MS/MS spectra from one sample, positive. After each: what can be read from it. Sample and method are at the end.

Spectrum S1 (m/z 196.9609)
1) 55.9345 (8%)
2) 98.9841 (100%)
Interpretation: Likely inorganic or metal-containing ion. (p = 0.80). Observed at 0.3 min. CE 60.

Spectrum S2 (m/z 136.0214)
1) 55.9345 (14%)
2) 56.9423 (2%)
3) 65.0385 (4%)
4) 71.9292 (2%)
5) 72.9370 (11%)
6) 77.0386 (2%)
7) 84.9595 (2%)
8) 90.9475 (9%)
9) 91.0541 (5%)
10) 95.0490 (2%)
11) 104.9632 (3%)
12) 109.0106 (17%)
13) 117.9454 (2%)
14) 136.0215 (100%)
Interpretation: The ion is C7H6NS+. Observed at 0.3 min. CE 60.

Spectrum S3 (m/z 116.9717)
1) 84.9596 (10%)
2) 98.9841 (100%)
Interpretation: Likely inorganic or metal-containing ion. (p = 0.80) The spectrum may be mixed. Observed at 0.3 min. CE 60.

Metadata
Instrument: Thermo Q Exactive Orbitrap
Sample: material: cytokinins mix; run type: standard; method: positive mode; chromatography: Reversed phase; ACQUITY UPLC BEH C18 (100 x 2.1mm,1.7um)
Study: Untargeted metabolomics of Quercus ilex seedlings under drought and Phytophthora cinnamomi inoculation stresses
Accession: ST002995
